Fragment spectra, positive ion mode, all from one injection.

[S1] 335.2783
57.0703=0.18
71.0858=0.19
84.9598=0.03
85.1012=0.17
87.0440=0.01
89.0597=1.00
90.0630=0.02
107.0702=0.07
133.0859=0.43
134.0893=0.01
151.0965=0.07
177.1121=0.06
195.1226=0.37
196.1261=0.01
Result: [M+H]+ of C18H38O5; a weak lead is 2-[2-[2-(2-decoxyethoxy)ethoxy]ethoxy]ethanol, CCCCCCCCCCOCCOCCOCCOCCO or something close to it. tR 370 s.
Structure candidates for C18H38O5 [M+H]+, most likely first: 2-[2-[2-(2-decoxyethoxy)ethoxy]ethoxy]ethanol, CCCCCCCCCCOCCOCCOCCOCCO, p=0.70 | something else, p=0.30
Annotated peaks: m/z 57.0703 C4H9+ | m/z 71.0858 C5H11+ | m/z 85.1012 C6H13+ | m/z 107.0702 C4H11O3+ | m/z 151.0965 C6H15O4+ | m/z 195.1226 C8H19O5+

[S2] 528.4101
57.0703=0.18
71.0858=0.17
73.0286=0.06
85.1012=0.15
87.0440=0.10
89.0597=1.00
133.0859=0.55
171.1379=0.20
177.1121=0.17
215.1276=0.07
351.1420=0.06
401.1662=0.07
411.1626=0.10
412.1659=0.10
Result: [M+NH4]+ of C26H54O9; a weak lead is CCCCCCCCCCOCCOCCOCCOCCOCCOCCOCCOCCO or something close to it. tR 368 s.
Structure candidates for C26H54O9 [M+NH4]+, most likely first: CCCCCCCCCCOCCOCCOCCOCCOCCOCCOCCOCCO, p=0.67 | something else, p=0.33
Annotated peaks: m/z 57.0703 C4H9+ | m/z 71.0858 C5H11+ | m/z 73.0286 C3H5O2+ | m/z 85.1012 C6H13+ | m/z 87.0440 C4H7O2+ | m/z 89.0597 C4H9O2+ | m/z 171.1379 C10H19O2+ | m/z 177.1121 C8H17O4+ | m/z 215.1276 C11H19O4+

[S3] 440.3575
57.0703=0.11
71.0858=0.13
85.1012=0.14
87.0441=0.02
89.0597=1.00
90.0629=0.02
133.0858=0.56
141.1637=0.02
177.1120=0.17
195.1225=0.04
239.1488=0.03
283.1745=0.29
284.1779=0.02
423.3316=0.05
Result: [M+NH4]+ of C22H46O7; a weak lead is CCCCCCCCCCOCCOCCOCCOCCOCCOCCO or something close to it. tR 370 s.
Structure candidates for C22H46O7 [M+NH4]+, most likely first: CCCCCCCCCCOCCOCCOCCOCCOCCOCCO, p=0.63 | CC(C)CCCCCCCOCCOCCOCCOCCOCCOCCO, p=0.06 | something else, p=0.31
Annotated peaks: m/z 57.0703 C4H9+ | m/z 71.0858 C5H11+ | m/z 85.1012 C6H13+ | m/z 89.0597 C4H9O2+ | m/z 177.1120 C8H17O4+ | m/z 283.1745 C12H27O7+ | m/z 423.3316 C22H47O7+ (loss of NH3)

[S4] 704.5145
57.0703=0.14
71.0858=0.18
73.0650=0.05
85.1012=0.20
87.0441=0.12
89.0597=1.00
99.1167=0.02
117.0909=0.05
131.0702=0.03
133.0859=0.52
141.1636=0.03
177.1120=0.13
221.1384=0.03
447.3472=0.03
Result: [M+NH4]+ of C34H70O13; a weak lead is CCCCCCCCCCOCCOCCOCCOCCOCCOCCOCCOCCOCCOCCOCCOCCO or something close to it. tR 370 s.
Structure candidates for C34H70O13 [M+NH4]+, most likely first: CCCCCCCCCCOCCOCCOCCOCCOCCOCCOCCOCCOCCOCCOCCOCCO, p=0.58 | something else, p=0.42
Annotated peaks: m/z 57.0703 C4H9+ | m/z 71.0858 C5H11+ | m/z 73.0650 C4H9O+ | m/z 85.1012 C6H13+ | m/z 87.0441 C4H7O2+ | m/z 89.0597 C4H9O2+ | m/z 117.0909 C6H13O2+ | m/z 177.1120 C8H17O4+

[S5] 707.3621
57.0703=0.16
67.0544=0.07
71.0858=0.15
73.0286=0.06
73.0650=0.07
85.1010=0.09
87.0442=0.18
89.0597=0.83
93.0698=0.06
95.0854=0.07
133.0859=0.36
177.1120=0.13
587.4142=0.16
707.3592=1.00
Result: Low-mass fragments fit 95.0854 C7H11+, 93.0698 C7H9+, 89.0597 C4H9O2+, 87.0442 C4H7O2+, 85.1010 C6H13+, 73.0286 C3H5O2+, 71.0858 C5H11+, 67.0544 C5H7+, 57.0703 C4H9+. Candidate ion formulas, none certain: C37H55O13+ 0.28; C34H59O13S+ 0.09. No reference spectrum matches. tR 367 s.

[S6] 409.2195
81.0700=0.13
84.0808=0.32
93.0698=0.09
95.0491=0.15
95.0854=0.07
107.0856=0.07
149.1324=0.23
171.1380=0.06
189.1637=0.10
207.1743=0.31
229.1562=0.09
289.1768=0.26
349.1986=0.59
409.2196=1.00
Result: Precursor loses C2H4O2 to 349.1986, C6H12O6 to 229.1562. Low-mass fragments fit 149.1324 C11H17+, 107.0856 C8H11+, 95.0854 C7H11+, 93.0698 C7H9+, 84.0808 C5H10N+, 81.0700 C6H9+. No formula scored well. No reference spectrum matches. tR 368 s.

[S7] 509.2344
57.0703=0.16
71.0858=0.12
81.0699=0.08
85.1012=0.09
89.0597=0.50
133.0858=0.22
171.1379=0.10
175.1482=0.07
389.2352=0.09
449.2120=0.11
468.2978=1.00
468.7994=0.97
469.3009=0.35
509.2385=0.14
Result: Ion formula probably C24H38NaO10+. A better scan would help confirm this. Some main peaks are unassigned, so the spectrum may be mixed. tR 369 s.

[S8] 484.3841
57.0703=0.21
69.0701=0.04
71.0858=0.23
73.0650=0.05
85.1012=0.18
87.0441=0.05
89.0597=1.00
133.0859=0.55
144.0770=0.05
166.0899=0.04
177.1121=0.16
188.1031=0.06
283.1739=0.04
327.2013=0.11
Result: [M+NH4]+ of C24H50O8; a weak lead is CCCCCCCCCCOCCOCCOCCOCCOCCOCCOCCO or something close to it. tR 367 s.
Structure candidates for C24H50O8 [M+NH4]+, most likely first: CCCCCCCCCCOCCOCCOCCOCCOCCOCCOCCO, p=0.66 | something else, p=0.34
Annotated peaks: m/z 57.0703 C4H9+ | m/z 69.0701 C5H9+ | m/z 71.0858 C5H11+ | m/z 73.0650 C4H9O+ | m/z 85.1012 C6H13+ | m/z 87.0441 C4H7O2+ | m/z 89.0597 C4H9O2+ | m/z 177.1121 C8H17O4+ | m/z 327.2013 C14H31O8+

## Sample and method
Species: Homo sapiens
Mass spectrometer: Q Exactive
Study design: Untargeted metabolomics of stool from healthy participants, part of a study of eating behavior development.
Method: C18 RP-UHPLC, Q Exactive, positive mode
Clinical group: healthy
Extract: ethanol-water (9:1)
Material: stool
Project: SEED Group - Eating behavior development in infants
Keywords: Metabolomics
